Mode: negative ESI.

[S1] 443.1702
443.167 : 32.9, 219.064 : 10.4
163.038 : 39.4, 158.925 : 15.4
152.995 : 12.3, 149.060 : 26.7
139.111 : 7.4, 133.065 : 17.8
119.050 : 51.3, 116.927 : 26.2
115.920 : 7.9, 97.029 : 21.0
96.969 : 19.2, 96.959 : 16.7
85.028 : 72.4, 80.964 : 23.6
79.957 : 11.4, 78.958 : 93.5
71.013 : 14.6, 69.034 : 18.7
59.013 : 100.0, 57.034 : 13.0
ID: By mass alone: 97.029 C5H5O2-, 85.028 C4H5O2-, 69.034 C4H5O-, 57.034 C3H5O-. Formula: undetermined. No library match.

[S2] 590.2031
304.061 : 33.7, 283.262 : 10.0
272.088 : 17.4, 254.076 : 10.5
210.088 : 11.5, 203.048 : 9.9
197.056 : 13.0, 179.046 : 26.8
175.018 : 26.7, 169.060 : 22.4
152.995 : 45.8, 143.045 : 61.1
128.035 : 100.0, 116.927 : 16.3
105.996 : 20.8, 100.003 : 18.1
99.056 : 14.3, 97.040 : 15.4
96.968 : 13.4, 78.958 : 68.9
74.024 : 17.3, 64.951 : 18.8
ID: By mass alone: 143.045 C5H7N2O3-, 128.035 C5H6NO3-, 100.003 C3H2NO3-, 99.056 C4H7N2O-, 97.040 C4H5N2O-, 74.024 C2H4NO2-. Formula: undetermined. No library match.

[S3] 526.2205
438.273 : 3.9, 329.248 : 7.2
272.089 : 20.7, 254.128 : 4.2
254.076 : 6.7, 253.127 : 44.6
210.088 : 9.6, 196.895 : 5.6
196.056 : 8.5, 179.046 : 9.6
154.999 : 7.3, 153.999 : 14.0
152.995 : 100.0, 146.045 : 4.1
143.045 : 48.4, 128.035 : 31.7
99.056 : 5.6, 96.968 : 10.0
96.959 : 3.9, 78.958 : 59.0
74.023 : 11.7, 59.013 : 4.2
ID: Best ion formula, uncertain: C24H36N3O8S-.

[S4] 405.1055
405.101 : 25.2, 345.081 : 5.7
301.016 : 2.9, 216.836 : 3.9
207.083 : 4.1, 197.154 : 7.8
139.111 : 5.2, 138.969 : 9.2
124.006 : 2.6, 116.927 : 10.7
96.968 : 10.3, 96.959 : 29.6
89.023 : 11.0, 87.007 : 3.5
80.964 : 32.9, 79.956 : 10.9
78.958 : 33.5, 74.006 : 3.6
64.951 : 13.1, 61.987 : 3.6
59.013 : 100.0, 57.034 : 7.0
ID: By mass alone: 89.023 C3H5O3-, 59.013 C2H3O2-, 57.034 C3H5O-. Formula: undetermined. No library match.

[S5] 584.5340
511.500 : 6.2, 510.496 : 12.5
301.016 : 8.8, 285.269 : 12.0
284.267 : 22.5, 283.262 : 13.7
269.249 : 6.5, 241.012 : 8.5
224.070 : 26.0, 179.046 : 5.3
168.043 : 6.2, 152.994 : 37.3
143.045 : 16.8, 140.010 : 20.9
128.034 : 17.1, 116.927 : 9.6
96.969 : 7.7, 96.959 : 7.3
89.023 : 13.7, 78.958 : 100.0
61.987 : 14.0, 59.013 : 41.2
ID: By mass alone: 143.045 C5H7N2O3-, 128.034 C5H6NO3-, 89.023 C3H5O3-. Formula: undetermined. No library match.

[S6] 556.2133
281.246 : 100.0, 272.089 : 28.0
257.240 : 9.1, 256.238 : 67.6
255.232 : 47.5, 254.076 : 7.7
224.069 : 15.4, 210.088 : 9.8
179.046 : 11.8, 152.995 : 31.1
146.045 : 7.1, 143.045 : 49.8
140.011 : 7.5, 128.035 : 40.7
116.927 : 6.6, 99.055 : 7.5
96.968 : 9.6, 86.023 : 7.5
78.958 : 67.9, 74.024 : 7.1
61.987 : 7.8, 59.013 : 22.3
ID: By mass alone: 146.045 C5H8NO4-, 143.045 C5H7N2O3-, 128.035 C5H6NO3-, 99.055 C4H7N2O-, 86.023 C3H4NO2-, 74.024 C2H4NO2-, 59.013 C2H3O2-. Formula: undetermined. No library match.

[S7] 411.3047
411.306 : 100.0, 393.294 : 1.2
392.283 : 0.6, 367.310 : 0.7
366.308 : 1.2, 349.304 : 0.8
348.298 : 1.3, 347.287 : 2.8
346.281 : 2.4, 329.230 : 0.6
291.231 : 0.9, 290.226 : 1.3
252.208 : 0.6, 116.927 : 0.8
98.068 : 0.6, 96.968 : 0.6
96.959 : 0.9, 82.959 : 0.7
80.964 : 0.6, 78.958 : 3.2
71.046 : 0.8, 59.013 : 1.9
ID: Precursor loses CH2O2 + H2O to 347.287. By mass alone: 59.013 C2H3O2-. Formula: undetermined. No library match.

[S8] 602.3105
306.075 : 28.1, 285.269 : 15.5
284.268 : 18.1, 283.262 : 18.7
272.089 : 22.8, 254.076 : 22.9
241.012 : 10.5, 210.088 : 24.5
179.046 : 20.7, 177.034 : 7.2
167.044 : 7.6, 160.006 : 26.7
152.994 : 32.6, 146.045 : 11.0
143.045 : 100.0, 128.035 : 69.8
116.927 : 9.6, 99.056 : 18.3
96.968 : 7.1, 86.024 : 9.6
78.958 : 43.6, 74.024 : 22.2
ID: By mass alone: 143.045 C5H7N2O3-, 128.035 C5H6NO3-, 99.056 C4H7N2O-, 86.024 C3H4NO2-, 74.024 C2H4NO2-. Formula: undetermined. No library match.

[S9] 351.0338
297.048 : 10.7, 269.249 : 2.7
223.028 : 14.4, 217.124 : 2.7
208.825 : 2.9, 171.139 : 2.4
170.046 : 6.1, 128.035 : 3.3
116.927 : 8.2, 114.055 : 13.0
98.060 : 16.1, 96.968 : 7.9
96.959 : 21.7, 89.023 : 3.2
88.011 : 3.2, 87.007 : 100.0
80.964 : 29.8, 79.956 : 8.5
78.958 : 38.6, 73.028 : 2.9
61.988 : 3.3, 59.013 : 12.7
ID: By mass alone: 114.055 C5H8NO2-, 87.007 C3H3O3-, 59.013 C2H3O2-. Formula: undetermined. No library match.

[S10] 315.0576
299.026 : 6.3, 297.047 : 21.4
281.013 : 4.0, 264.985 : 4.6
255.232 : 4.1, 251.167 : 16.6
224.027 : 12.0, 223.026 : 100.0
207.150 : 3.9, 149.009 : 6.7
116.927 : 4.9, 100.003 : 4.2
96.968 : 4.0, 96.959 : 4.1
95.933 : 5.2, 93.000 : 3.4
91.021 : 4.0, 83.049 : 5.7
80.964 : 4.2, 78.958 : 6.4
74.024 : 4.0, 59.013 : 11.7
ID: By mass alone: 83.049 C5H7O-, 59.013 C2H3O2-. Formula: undetermined. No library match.

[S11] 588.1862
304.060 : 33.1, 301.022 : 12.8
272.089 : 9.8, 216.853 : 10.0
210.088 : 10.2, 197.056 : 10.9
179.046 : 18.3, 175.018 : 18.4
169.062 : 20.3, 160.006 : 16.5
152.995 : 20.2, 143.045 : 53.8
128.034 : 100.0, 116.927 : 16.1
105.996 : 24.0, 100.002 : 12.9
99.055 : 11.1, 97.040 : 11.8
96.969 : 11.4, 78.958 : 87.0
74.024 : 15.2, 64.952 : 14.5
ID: By mass alone: 143.045 C5H7N2O3-, 128.034 C5H6NO3-, 99.055 C4H7N2O-, 97.040 C4H5N2O-, 74.024 C2H4NO2-. Formula: undetermined. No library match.

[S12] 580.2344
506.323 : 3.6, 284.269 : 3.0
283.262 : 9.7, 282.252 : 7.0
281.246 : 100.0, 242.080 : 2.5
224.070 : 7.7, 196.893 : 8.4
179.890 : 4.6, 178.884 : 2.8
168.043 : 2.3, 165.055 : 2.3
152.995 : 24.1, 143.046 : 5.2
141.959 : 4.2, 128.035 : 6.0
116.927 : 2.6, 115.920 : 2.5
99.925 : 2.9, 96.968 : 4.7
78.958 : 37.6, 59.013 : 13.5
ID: By mass alone: 143.046 C5H7N2O3-, 128.035 C5H6NO3-, 59.013 C2H3O2-. Formula: undetermined. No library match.

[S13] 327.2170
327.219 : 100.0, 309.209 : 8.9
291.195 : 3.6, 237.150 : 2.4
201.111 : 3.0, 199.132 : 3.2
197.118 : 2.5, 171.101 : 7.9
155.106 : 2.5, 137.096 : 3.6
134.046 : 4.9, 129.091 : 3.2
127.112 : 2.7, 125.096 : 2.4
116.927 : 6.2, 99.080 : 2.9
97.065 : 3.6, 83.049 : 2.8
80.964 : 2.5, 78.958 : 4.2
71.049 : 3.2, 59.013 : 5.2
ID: Precursor loses 2 H2O to 291.195. By mass alone: 155.106 C9H15O2-, 137.096 C9H13O-, 129.091 C7H13O2-, 125.096 C8H13O-, 59.013 C2H3O2-. Formula: undetermined. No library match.

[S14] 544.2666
457.236 : 2.1, 171.004 : 2.6
152.995 : 100.0, 143.045 : 4.5
128.035 : 3.3, 96.968 : 5.0 H2O4P-
78.958 : 36.7 O3P-
ID: Probably LPS 18:1, C24H46NO9P, as [M+Na-2H]-. This ion alone may not settle the call.

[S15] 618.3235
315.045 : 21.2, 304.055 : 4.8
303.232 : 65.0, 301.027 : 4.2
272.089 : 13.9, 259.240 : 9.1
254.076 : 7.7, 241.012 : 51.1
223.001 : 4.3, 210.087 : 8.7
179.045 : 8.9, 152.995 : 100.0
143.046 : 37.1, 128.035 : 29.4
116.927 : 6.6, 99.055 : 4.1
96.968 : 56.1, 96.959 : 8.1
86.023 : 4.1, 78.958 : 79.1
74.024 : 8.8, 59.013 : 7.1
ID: By mass alone: 143.046 C5H7N2O3-, 128.035 C5H6NO3-, 74.024 C2H4NO2-, 59.013 C2H3O2-. Formula: undetermined. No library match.

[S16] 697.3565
301.016 : 11.1 C4H14O13P-, 283.261 : 61.6 C18H35O2-
277.140 : 5.6, 241.011 : 34.1 C6H10O8P-
186.096 : 4.8, 152.994 : 43.8 C3H6O5P-
143.045 : 9.1, 128.035 : 8.3
116.927 : 18.3, 115.039 : 100.0 C5H7O3-
99.055 : 5.3, 96.968 : 20.6 H2O4P-
78.958 : 64.3 O3P-, 74.030 : 4.7
70.961 : 4.9, 59.013 : 45.3 C2H3O2-
ID: A weak lead: PI 23:1;O, C32H59O14P, [M-H]-.

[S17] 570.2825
255.232 : 7.4 C16H31O2-, 241.012 : 3.2
171.004 : 2.9, 153.999 : 2.1
152.995 : 100.0 C3H6O5P-, 143.045 : 2.9
128.035 : 2.2, 96.968 : 4.6 H2O4P-
78.958 : 37.6 O3P-
ID: Probably LPS 22:5, C28H46NO9P, as [M-H]-.

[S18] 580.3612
506.324 : 3.5, 283.263 : 8.4 C18H35O2-
282.251 : 13.7, 281.246 : 100.0 C18H33O2-
242.080 : 2.2, 224.070 : 8.3 C14H10NO2-
196.893 : 8.5, 179.893 : 3.7
178.884 : 2.3, 168.042 : 2.9
152.995 : 23.3 C3H6O5P-, 143.045 : 4.5
141.959 : 4.5, 128.035 : 5.1 C5H6NO3-
116.927 : 2.8, 115.920 : 3.0
114.948 : 2.1, 99.925 : 2.0
96.968 : 2.5, 78.958 : 32.1 O3P-
59.013 : 15.5 C2H3O2-
ID: A weak lead: LPC 18:1, C26H52NO7P, [M+CH3COO]-.

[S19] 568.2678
269.249 : 8.6, 269.211 : 4.0
171.004 : 2.8, 152.995 : 100.0 C3H6O5P-
96.968 : 4.6 H2O4P-, 78.958 : 39.7 O3P-
59.013 : 3.6
ID: A weak lead: LPS 22:6, C28H44NO9P, [M-H]-.

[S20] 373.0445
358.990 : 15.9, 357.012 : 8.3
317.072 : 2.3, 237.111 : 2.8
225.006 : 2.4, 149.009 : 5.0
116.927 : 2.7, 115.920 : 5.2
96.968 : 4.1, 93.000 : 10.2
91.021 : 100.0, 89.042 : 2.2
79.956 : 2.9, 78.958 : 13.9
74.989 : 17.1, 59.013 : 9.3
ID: By mass alone: 59.013 C2H3O2-. Candidate ion formulas, none certain: C12H13N4O8S-, score 0.10. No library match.

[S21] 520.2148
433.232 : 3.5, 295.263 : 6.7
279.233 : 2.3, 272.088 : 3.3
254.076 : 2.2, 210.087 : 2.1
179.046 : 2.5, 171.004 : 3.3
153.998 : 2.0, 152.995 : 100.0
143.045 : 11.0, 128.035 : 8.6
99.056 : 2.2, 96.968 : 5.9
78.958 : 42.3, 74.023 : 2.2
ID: By mass alone: 143.045 C5H7N2O3-, 128.035 C5H6NO3-. Formula: undetermined. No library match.

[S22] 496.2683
409.236 : 4.1, 270.253 : 3.3
268.237 : 3.7, 267.231 : 5.8 C17H31O2-
255.232 : 3.2, 171.983 : 5.6
171.007 : 3.3, 153.999 : 3.2
152.994 : 100.0 C3H6O5P-, 140.012 : 2.1
116.927 : 4.7, 96.968 : 5.3 H2O4P-
96.959 : 2.6, 80.964 : 2.1
79.956 : 2.4, 78.958 : 43.1 O3P-
61.988 : 2.1, 59.013 : 4.0 C2H3O2-
ID: Probably LPS 16:0, C22H44NO9P, as [M-H]-.

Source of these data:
Source given for the study: Rattus norvegicus
Mass spectrometer: Thermo Q Exactive HF-X Orbitrap
Sample: method: negative ion mode, reversed phase HSS T3; material: Rat H9C2 cell line; chromatography: Reversed phase; ACQUITY UPLC HSS T3 (100 x 2.1mm,1.8um)
Data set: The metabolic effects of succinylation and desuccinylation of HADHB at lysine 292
